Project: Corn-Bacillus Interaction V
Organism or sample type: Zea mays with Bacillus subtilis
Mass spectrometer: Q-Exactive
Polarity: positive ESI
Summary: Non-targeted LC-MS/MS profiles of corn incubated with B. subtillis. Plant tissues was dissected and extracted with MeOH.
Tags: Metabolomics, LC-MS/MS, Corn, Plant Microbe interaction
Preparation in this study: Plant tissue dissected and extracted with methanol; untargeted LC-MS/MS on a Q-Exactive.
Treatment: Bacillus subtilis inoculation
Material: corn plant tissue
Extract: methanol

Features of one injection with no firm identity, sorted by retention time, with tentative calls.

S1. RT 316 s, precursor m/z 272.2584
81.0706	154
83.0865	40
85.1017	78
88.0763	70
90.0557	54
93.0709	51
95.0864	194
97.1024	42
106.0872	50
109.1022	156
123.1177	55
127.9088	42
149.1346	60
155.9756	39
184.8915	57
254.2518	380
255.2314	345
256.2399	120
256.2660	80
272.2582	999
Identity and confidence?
C16H34NO2+; most likely C16H33NO2 as [M+H]+. No structure assigned. Class: Fatty Acyls. A better scan would help confirm this. Estimated probability 0.85.
Assigned peaks: 81.0706 = C6H9+ (loss of C10H25NO2) | 83.0865 = C6H11+ (loss of C10H23NO2) | 85.1017 = C6H13+ (loss of C10H21NO2) | 88.0763 = C4H10NO+ (loss of C12H24O) | 90.0557 = C3H8NO2+ (loss of C13H26) | 93.0709 = C7H9+ (loss of C9H25NO2) | 95.0864 = C7H11+ (loss of C9H23NO2) | 106.0872 = C4H12NO2+ (loss of C12H22) | 109.1022 = C8H13+ (loss of C8H21NO2) | 123.1177 = C9H15+ (loss of C7H19NO2) | 255.2314 = C16H31O2+ (loss of NH3) | 272.2582 = C16H34NO2+ precursor

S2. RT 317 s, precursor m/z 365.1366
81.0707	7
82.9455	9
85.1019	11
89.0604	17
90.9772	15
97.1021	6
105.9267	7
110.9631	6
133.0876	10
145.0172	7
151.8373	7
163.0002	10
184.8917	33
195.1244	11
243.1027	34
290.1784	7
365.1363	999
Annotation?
Ion formula probably C20H22NaO5+. Another ion of the same compound would help confirm this.

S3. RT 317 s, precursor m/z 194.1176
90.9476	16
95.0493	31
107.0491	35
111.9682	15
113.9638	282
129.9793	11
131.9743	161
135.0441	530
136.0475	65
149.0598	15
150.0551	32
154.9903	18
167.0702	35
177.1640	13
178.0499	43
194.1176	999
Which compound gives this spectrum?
Ion formula probably C11H16NO2+. Estimated probability 0.79.
Assigned peaks: 95.0493 = C6H7O+ (loss of C5H9NO) | 107.0491 = C7H7O+ (loss of C4H9NO) | 135.0441 = C8H7O2+ (loss of C3H9N) | 150.0551 = C8H8NO2+ (loss of C3H8) | 194.1176 = C11H16NO2+ precursor

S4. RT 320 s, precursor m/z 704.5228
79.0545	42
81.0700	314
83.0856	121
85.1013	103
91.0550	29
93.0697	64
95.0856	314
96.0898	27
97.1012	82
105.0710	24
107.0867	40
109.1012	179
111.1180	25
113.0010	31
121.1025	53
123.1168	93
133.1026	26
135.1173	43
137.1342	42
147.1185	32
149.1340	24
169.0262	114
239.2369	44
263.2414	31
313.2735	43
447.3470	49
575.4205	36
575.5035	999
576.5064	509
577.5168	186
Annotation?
Tentatively CCCCCC=CCC=CCCCCCCCC(=O)OC(COC(=O)CCCCCCCCCCCCCCC)COP(=O)(O)OC or a related isomer (C38H71O8P, [M+NH4]+). Estimated probability 0.54.
Assigned peaks: 79.0545 = C6H7+ | 81.0700 = C6H9+ | 83.0856 = C6H11+ | 85.1013 = C6H13+ | 93.0697 = C7H9+ | 95.0856 = C7H11+ | 97.1012 = C7H13+ | 109.1012 = C8H13+ | 123.1168 = C9H15+ | 135.1173 = C10H15+ | 169.0262 = C4H10O5P+ | 239.2369 = C16H31O+ | 313.2735 = C19H37O3+ | 575.5035 = C37H67O4+ (loss of CH8NO4P) | 577.5168 = C37H69O4+ (loss of CH6NO4P)
Possible structures for C38H71O8P [M+NH4]+ (probability): CCCCCC=CCC=CCCCCCCCC(=O)OC(COC(=O)CCCCCCCCCCCCCCC)COP(=O)(O)OC 0.54 | CCCCCC=CCC=CCCCCCCCC(=O)OCC(COP(=O)(O)OC)OC(=O)CCCCCCCCCCCCCCC (in silico) 0.04 | CCCCCC=CCCCCCCCC(=O)OCC(COP(=O)(O)OC)OC(=O)CCCCCCCC=CCCCCCCCCC 0.03 | something else 0.39

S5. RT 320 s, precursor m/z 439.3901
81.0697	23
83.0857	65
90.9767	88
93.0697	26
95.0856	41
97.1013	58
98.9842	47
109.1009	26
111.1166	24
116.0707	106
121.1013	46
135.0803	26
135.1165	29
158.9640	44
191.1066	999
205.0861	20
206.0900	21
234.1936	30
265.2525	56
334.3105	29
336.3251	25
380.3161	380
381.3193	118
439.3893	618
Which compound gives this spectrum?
Precursor loses C3H9N to 380.3161. Ranked ion formulas (unconfirmed): C26H51N2O3+ (81% of fragment height). Top candidate: [M+H]+ of C26H50N2O3. Under C26H51N2O3+: assigned ions: 380.3161 C23H42NO3+, 265.2525 C18H33O+, 191.1066 C12H15O2+, 121.1013 C9H13+, 116.0707 C5H10NO2+, 97.1013 C7H13+, 95.0856 C7H11+, 83.0857 C6H11+.

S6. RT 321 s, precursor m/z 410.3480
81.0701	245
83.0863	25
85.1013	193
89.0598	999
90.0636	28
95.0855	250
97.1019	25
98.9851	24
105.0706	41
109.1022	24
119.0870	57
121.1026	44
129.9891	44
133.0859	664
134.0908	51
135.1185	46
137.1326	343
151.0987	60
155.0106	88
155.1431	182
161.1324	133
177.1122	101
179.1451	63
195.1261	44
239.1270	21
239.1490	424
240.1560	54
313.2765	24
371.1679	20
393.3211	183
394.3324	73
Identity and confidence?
Tentatively 2-[2-[2-[2-(2-undecoxyethoxy)ethoxy]ethoxy]ethoxy]ethanol, CCCCCCCCCCCOCCOCCOCCOCCOCCO or a related isomer (C21H44O6, [M+NH4]+). Class: Organooxygen compounds. Estimated probability 0.51.
Assigned peaks: 81.0701 = C6H9+ | 85.1013 = C6H13+ | 95.0855 = C7H11+ | 105.0706 = C8H9+ | 137.1326 = C10H17+ | 155.1431 = C10H19O+ | 161.1324 = C12H17+ | 239.1490 = C10H23O6+ (loss of C11H25N) | 393.3211 = C21H45O6+ (loss of NH3)
Possible structures for C21H44O6 [M+NH4]+ (probability): 2-[2-[2-[2-(2-undecoxyethoxy)ethoxy]ethoxy]ethoxy]ethanol, CCCCCCCCCCCOCCOCCOCCOCCOCCO 0.51 | CC(C)CCCCCCCCOCCOCCOCCOCCOCCO 0.03 | something else 0.46

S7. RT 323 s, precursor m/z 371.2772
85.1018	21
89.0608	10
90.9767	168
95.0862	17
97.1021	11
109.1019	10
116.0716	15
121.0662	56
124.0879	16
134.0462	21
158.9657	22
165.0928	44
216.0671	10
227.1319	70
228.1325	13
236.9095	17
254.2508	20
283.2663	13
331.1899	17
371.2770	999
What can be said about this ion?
Ion formula probably C19H40NaO5+. Another ion of the same compound would help confirm this.

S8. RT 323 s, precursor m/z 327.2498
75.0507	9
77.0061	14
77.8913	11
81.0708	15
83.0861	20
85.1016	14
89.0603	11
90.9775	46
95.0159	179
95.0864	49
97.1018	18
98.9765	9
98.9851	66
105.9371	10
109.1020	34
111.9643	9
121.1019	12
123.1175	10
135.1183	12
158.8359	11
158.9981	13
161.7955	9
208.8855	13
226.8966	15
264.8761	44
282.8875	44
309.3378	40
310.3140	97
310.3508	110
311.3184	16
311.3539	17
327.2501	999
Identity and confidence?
The ion is C17H36NaO4+. Another ion of the same compound would help confirm this.

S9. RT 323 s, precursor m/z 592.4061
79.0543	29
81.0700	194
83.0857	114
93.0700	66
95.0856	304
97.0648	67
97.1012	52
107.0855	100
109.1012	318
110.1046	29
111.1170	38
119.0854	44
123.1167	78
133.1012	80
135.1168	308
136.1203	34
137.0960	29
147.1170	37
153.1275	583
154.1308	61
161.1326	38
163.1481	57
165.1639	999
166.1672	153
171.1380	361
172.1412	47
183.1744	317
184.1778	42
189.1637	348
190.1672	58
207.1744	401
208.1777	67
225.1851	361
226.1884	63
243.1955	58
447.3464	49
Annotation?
C30H58NO10+; most likely C30H54O10 as [M+NH4]+. No structure assigned. Estimated probability 0.81.
Assigned peaks: 81.0700 = C6H9+ | 83.0857 = C6H11+ | 93.0700 = C7H9+ | 95.0856 = C7H11+ | 97.0648 = C6H9O+ | 97.1012 = C7H13+ | 107.0855 = C8H11+ | 109.1012 = C8H13+ | 119.0854 = C9H11+ | 123.1167 = C9H15+ | 133.1012 = C10H13+ | 135.1168 = C10H15+ | 153.1275 = C10H17O+ | 163.1481 = C12H19+ | 165.1639 = C12H21+ | 171.1380 = C10H19O2+ | 183.1744 = C12H23O+ | 189.1637 = C14H21+ | 207.1744 = C14H23O+ | 225.1851 = C14H25O2+ | 243.1955 = C14H27O3+ | 447.3464 = C28H47O4+ (loss of C2H11NO6)

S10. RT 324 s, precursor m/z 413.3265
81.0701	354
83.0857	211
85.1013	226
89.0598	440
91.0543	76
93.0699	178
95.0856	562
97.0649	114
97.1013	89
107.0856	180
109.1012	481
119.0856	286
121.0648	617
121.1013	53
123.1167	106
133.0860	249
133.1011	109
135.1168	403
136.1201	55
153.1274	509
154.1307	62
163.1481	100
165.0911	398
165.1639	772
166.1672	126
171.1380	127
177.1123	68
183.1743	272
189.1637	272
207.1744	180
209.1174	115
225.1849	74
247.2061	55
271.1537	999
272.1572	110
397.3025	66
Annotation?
C24H45O5+; most likely C24H44O5 as [M+H]+. No structure assigned. Estimated probability 0.78.
Assigned peaks: 81.0701 = C6H9+ | 83.0857 = C6H11+ | 85.1013 = C6H13+ | 91.0543 = C7H7+ | 93.0699 = C7H9+ | 95.0856 = C7H11+ | 97.0649 = C6H9O+ | 97.1013 = C7H13+ | 107.0856 = C8H11+ | 109.1012 = C8H13+ | 119.0856 = C9H11+ | 121.0648 = C8H9O+ | 121.1013 = C9H13+ | 123.1167 = C9H15+ | 133.1011 = C10H13+ | 135.1168 = C10H15+ | 153.1274 = C10H17O+ | 163.1481 = C12H19+ | 165.0911 = C10H13O2+ | 165.1639 = C12H21+ | 171.1380 = C10H19O2+ | 183.1743 = C12H23O+ | 189.1637 = C14H21+ | 207.1744 = C14H23O+ | 209.1174 = C12H17O3+ | 225.1849 = C14H25O2+ (loss of C10H20O3) | 271.1537 = C14H23O5+ (loss of C10H22)

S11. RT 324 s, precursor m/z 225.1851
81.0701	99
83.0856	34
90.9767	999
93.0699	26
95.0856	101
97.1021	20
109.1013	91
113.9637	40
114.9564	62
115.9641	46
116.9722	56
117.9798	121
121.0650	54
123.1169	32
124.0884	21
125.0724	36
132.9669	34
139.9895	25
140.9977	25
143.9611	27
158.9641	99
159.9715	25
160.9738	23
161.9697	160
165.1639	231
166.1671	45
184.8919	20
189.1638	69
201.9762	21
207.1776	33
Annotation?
Ion formula probably C14H25O2+. The call may need more than this one scan. Some main peaks are unassigned, so the spectrum may be mixed.

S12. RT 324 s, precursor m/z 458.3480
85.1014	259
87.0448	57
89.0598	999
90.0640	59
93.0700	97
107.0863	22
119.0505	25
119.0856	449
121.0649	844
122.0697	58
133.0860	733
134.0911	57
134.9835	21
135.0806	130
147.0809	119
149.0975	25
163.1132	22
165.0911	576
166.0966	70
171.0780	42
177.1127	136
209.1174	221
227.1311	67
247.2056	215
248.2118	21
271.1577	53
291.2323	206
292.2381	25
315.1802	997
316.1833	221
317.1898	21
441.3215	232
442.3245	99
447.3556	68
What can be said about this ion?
Tentatively CCCCCCCCCc1ccc(OCCOCCOCCOCCOCCO)cc1 or a related isomer (C25H44O6, [M+NH4]+). Class: Benzene and substituted derivatives. Estimated probability 0.51.
Assigned peaks: 85.1014 = C6H13+ | 87.0448 = C4H7O2+ | 93.0700 = C7H9+ | 119.0856 = C9H11+ | 121.0649 = C8H9O+ | 135.0806 = C9H11O+ | 147.0809 = C10H11O+ | 165.0911 = C10H13O2+ | 209.1174 = C12H17O3+ | 247.2056 = C17H27O+ | 315.1802 = C16H27O6+ (loss of C9H21N) | 441.3215 = C25H45O6+ (loss of NH3)
Possible structures for C25H44O6 [M+NH4]+ (probability): CCCCCCC(C)(C)c1ccc(OCCOCCOCCOCCOCCO)cc1 0.28 | CCCCCCCCCc1ccc(OCCOCCOCCOCCOCCO)cc1 0.14 | something else 0.58

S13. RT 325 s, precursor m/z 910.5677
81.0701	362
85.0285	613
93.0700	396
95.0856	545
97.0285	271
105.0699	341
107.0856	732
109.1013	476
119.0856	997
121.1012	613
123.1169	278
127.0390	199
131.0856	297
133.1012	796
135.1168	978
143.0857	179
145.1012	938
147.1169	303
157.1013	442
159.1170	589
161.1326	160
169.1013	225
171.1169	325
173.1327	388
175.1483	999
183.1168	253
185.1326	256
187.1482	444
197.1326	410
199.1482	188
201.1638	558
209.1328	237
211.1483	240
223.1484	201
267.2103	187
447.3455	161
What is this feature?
C52H80NO12+; most likely C52H76O12 as [M+NH4]+. No structure assigned. Class: Prenol lipids. Estimated probability 0.90.
Assigned peaks: 81.0701 = C6H9+ | 85.0285 = C4H5O2+ | 93.0700 = C7H9+ | 95.0856 = C7H11+ | 97.0285 = C5H5O2+ | 105.0699 = C8H9+ | 107.0856 = C8H11+ | 109.1013 = C8H13+ | 119.0856 = C9H11+ | 121.1012 = C9H13+ | 123.1169 = C9H15+ | 127.0390 = C6H7O3+ | 131.0856 = C10H11+ | 133.1012 = C10H13+ | 135.1168 = C10H15+ | 143.0857 = C11H11+ | 145.1012 = C11H13+ | 147.1169 = C11H15+ | 157.1013 = C12H13+ | 159.1170 = C12H15+ | 161.1326 = C12H17+ | 169.1013 = C13H13+ | 171.1169 = C13H15+ | 173.1327 = C13H17+ | 175.1483 = C13H19+ | 183.1168 = C14H15+ | 185.1326 = C14H17+ | 187.1482 = C14H19+ | 197.1326 = C15H17+ | 199.1482 = C15H19+ | 201.1638 = C15H21+ | 209.1328 = C16H17+ | 211.1483 = C16H19+ | 223.1484 = C17H19+ | 267.2103 = C20H27+ | 447.3455 = C28H47O4+

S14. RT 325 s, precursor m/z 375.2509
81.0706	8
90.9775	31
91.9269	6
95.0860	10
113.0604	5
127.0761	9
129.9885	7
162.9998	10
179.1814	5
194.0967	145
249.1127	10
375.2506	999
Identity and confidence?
The ion is C21H36NaO4+. Another ion of the same compound would help confirm this.

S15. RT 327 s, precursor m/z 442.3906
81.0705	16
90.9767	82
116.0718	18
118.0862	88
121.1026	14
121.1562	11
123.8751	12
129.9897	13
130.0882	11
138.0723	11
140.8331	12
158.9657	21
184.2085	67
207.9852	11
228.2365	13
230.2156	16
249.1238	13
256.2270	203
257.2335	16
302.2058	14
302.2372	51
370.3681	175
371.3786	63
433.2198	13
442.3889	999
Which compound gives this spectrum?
By mass alone: 118.0862 C5H12NO2+, 81.0705 C6H9+. Ranked ion formulas (unconfirmed): C26H52NO4+ (34% of fragment height).

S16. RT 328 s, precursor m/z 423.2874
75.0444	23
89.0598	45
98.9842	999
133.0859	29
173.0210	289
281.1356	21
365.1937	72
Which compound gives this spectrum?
C21H44O6P+; most likely C21H43O6P as [M+H]+. No structure assigned. Class: Glycerophospholipids. Estimated probability 0.96.
Assigned peaks: 98.9842 = H4O4P+ | 173.0210 = C3H10O6P+
